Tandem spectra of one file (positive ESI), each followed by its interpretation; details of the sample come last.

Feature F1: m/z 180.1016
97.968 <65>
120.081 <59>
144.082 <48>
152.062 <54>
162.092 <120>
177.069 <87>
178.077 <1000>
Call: C10H14NO2+; most likely C10H13NO2 as [M+H]+. No structure assigned. Much of the strong signal is not assigned to this ion. Eluted at 5.2 min.

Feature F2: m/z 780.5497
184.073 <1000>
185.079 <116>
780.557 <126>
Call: C44H79NO8P+; most likely C44H78NO8P as [M+H]+. No structure assigned. Class: Glycerophospholipids. Eluted at 7.6 min.
Assigned peaks: 184.073 = C5H15NO4P+; 780.557 = C44H79NO8P+ (precursor)

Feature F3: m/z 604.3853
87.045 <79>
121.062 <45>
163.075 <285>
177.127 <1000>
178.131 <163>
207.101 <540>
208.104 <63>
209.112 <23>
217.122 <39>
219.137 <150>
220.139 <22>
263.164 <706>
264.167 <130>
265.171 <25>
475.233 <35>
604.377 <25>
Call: [M+NH4]+ of C34H50O8, probably Cc1cc(CCC(=O)OCCOCCOCCOC(=O)CCc2cc(C)c(O)c(C(C)(C)C)c2)cc(C(C)(C)C)c1O. Class: Benzene and substituted derivatives. Eluted at 8.0 min.
Possible structures for C34H50O8 [M+NH4]+ (probability): 0.85 Cc1cc(CCC(=O)OCCOCCOCCOC(=O)CCc2cc(C)c(O)c(C(C)(C)C)c2)cc(C(C)(C)C)c1O; 0.15 not listed
Assigned peaks: 87.045 = C4H7O2+; 163.075 = C10H11O2+; 177.127 = C12H17O+ from *Cc1cc(C)c(O)c(C(C)(C)C)c1; 207.101 = C12H15O3+; 219.137 = C14H19O2+ from *C(=O)CCc1cc(C)c(O)c(C(C)(C)C)c1; 263.164 = C16H23O3+ from *CCOC(=O)CCc1cc(C)c(O)c(C(C)(C)C)c1; 604.377 = C34H54NO8+ (precursor)

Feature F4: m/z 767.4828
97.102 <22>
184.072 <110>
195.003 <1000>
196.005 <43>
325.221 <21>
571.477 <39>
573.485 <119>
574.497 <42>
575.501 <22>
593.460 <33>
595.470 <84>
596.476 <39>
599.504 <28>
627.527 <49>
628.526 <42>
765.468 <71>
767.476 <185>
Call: C40H73NaO10P+; most likely C40H73O10P as [M+Na]+. No structure assigned. Class: Glycerophospholipids. Eluted at 9.5 min.
Assigned peaks: 195.003 = C3H9NaO6P+; 767.476 = C40H73NaO10P+ (precursor)

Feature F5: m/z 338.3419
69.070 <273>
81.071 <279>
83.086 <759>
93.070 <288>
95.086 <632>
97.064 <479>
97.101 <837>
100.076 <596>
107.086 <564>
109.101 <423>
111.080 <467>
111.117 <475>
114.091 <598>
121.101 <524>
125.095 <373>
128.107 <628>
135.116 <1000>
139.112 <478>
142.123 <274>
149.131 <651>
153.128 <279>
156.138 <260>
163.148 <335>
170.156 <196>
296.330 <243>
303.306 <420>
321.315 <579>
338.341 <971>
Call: C22H44NO+; most likely C22H43NO as [M+H]+. No structure assigned. Eluted at 9.8 min.
Assigned peaks: 69.070 = C5H9+; 81.071 = C6H9+; 83.086 = C6H11+; 93.070 = C7H9+; 95.086 = C7H11+; 97.064 = C6H9O+; 97.101 = C7H13+; 100.076 = C5H10NO+; 107.086 = C8H11+; 109.101 = C8H13+; 111.080 = C7H11O+; 111.117 = C8H15+; 114.091 = C6H12NO+; 121.101 = C9H13+; 125.095 = C8H13O+; 128.107 = C7H14NO+; 135.116 = C10H15+; 139.112 = C9H15O+; 142.123 = C8H16NO+; 149.131 = C11H17+; 153.128 = C10H17O+; 156.138 = C9H18NO+; 163.148 = C12H19+; 296.330 = C20H42N+; 303.306 = C22H39+; 321.315 = C22H41O+; 338.341 = C22H44NO+ (precursor)

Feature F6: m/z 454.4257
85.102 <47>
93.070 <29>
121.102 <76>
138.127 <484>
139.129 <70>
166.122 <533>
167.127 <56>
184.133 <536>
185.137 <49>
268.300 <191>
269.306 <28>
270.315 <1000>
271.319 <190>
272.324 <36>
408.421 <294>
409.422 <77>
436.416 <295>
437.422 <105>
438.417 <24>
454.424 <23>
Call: Tentatively 10-(octadecylamino)-10-oxodecanoic acid, CCCCCCCCCCCCCCCCCCNC(=O)CCCCCCCCC(=O)O or a related isomer (C28H55NO3, [M+H]+). Class: Fatty Acyls. Eluted at 9.8 min.
Possible structures for C28H55NO3 [M+H]+ (probability): 0.69 10-(octadecylamino)-10-oxodecanoic acid, CCCCCCCCCCCCCCCCCCNC(=O)CCCCCCCCC(=O)O; 0.31 not listed
Assigned peaks: 85.102 = C6H13+; 121.102 = C9H13+; 138.127 = C9H16N+; 166.122 = C10H16NO+; 184.133 = C10H18NO2+; 268.300 = C18H38N+; 270.315 = C18H40N+; 408.421 = C27H54NO+; 436.416 = C28H54NO2+; 454.424 = C28H56NO3+ (precursor)

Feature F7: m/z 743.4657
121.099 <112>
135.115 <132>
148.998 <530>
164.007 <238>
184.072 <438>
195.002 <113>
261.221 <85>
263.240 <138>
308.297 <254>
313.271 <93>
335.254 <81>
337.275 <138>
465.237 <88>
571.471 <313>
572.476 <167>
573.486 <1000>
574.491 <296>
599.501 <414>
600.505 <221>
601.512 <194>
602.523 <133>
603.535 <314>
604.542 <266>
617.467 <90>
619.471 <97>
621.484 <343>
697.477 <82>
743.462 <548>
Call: No annotation. Eluted at 10.1 min.

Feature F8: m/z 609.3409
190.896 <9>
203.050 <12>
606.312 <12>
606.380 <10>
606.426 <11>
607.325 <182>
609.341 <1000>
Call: Ion formula probably C34H50NaO8+. A better scan would help confirm this. Eluted at 10.7 min.

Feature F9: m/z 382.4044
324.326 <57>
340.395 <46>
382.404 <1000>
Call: Ion formula probably C25H52NO+. Eluted at 10.9 min.
Assigned peaks: 324.326 = C21H42NO+; 340.395 = C23H50N+; 382.404 = C25H52NO+ (precursor)

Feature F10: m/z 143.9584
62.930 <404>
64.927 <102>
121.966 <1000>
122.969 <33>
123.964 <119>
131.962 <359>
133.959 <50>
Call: Likely inorganic or metal-containing ion. Eluted at 10.9 min.

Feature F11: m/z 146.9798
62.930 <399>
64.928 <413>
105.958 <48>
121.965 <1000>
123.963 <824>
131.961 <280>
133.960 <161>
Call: Likely inorganic or metal-containing ion. Eluted at 11.0 min.

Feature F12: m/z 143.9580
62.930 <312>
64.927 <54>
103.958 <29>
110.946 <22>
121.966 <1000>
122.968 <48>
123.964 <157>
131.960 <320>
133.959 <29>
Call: Likely inorganic or metal-containing ion. Eluted at 11.4 min.

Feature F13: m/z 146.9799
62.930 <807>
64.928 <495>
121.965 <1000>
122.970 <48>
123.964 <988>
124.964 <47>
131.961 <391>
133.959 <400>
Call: Likely inorganic or metal-containing ion. Eluted at 11.5 min.

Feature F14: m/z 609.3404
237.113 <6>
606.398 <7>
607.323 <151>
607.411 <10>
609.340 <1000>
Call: Ion formula probably C34H50NaO8+. A better scan would help confirm this. Eluted at 11.6 min.

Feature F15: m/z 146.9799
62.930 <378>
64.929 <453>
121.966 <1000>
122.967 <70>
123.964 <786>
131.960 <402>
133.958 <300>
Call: Likely inorganic or metal-containing ion. Eluted at 12.1 min.

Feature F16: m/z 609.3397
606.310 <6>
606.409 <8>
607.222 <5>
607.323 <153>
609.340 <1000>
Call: Ion formula probably C34H50NaO8+. Eluted at 12.1 min.

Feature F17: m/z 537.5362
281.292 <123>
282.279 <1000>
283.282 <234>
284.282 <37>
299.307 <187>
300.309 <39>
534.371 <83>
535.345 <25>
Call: Tentatively N-[2-(hexadecanoylamino)ethyl]hexadecanamide, CCCCCCCCCCCCCCCC(=O)NCCNC(=O)CCCCCCCCCCCCCCC or a related isomer (C34H68N2O2, [M+H]+). Eluted at 12.1 min.
Possible structures for C34H68N2O2 [M+H]+ (probability): 0.68 N-[2-(hexadecanoylamino)ethyl]hexadecanamide, CCCCCCCCCCCCCCCC(=O)NCCNC(=O)CCCCCCCCCCCCCCC; 0.32 not listed
Assigned peaks: 282.279 = C18H36NO+; 299.307 = C18H39N2O+

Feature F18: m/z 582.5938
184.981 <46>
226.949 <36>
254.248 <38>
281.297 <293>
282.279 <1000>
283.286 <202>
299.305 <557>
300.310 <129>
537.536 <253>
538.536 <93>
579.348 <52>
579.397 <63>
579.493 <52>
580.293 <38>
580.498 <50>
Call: Likely N-[2-(hexadecanoylamino)ethyl]octadecanamide, CCCCCCCCCCCCCCCCCC(=O)NCCNC(=O)CCCCCCCCCCCCCCC or a close isomer (C36H72N2O2, [M+NH4]+). Eluted at 12.1 min.
Possible structures for C36H72N2O2 [M+NH4]+ (probability): 0.71 N-[2-(hexadecanoylamino)ethyl]octadecanamide, CCCCCCCCCCCCCCCCCC(=O)NCCNC(=O)CCCCCCCCCCCCCCC; 0.29 not listed
Assigned peaks: 281.297 = C18H37N2+; 282.279 = C18H36NO+; 299.305 = C18H39N2O+; 537.536 = C34H69N2O2+

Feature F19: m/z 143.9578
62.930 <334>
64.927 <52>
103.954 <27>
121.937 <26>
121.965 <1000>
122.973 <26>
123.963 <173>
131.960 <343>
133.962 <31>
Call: Likely inorganic or metal-containing ion. Eluted at 12.5 min.

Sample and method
MS platform: maXis
Preparation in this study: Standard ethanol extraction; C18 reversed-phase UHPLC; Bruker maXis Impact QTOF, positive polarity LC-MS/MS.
Study design: Untargeted LC-MS/MS metabolomics of a wide range of fruit, vegetable and other plant foods extracted with ethanol, as part of the Global FoodOmics project. Runs are single food items, with solvent blanks and standard mixes; no treatment comparison is intended.
Sample metadata: extract: ethanol; method: C18 RP-UHPLC, positive mode, maXis Impact; run type: standard
Study: GFOP - Food - Plate20 fruit/veg
